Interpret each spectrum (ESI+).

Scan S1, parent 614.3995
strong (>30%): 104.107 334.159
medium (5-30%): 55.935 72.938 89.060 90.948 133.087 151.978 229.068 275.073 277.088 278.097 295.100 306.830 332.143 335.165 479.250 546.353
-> Small ions: 133.087 C6H13O3+, 104.107 C5H14NO+, 89.060 C4H9O2+. Possible markers: 104.107 (choline). tR 465 s.

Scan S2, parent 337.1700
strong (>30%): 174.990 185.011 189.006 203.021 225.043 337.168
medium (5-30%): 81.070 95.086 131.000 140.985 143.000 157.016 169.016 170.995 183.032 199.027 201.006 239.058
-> Probably not a sample metabolite as such: nickel adduct ion, NiC15H35O2S+. Estimated probability 0.66. tR 465 s.

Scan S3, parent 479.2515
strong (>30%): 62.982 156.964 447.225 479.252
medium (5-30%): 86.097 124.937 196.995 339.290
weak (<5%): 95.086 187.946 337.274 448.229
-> Neutral losses: CH4O to 447.225. Small ions: 95.086 C7H11+, 86.097 C5H12N+. tR 463 s.

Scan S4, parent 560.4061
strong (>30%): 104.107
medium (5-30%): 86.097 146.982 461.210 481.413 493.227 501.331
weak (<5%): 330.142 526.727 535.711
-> C28H60NNaO6P+; most likely C28H60NO6P as [M+Na]+. No structure assigned. Another ion of the same compound would help confirm this. Estimated probability 0.84. tR 464 s.

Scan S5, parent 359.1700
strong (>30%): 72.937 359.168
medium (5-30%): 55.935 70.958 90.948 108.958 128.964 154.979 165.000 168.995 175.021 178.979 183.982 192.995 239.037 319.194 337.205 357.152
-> Probably not a sample metabolite as such: iron adduct ion, FeC17H35O2S+. Estimated probability 0.81. tR 463 s.

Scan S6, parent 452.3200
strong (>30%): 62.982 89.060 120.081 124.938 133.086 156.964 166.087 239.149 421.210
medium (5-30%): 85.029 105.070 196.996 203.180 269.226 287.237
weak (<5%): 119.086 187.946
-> Small ions: 133.086 C6H13O3+, 120.081 C8H10N+, 105.070 C8H9+, 89.060 C4H9O2+, 85.029 C4H5O2+. Possible markers: 133.086 (polyethylene glycol unit), 120.081 (phenylalanine immonium), 89.060 (polyethylene glycol unit). tR 463 s.

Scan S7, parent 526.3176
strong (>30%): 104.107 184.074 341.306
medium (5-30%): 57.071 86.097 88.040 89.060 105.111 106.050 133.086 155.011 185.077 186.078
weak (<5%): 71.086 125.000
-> Small ions: 133.086 C6H13O3+, 106.050 C3H8NO3+, 104.107 C5H14NO+, 89.060 C4H9O2+, 88.040 C3H6NO2+, 86.097 C5H12N+. Possible markers: 104.107 (choline), 89.060 (polyethylene glycol unit). tR 463 s.

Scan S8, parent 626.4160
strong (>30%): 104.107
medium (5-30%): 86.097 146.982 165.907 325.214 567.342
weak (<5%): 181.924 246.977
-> Fragment formulas: 567.342 C29H53NaO7P+, 104.107 C5H14NO+. Tentative composition C32H62NNaO7P+. Estimated probability 0.67. tR 465 s.

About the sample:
Source: Mus musculus
MS platform: Q Exactive
Method: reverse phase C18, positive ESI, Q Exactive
Extract: methanol-water (1:1)
Material: duodenum
Data set: ABX 3D Mouse Plates 1-16
Accession: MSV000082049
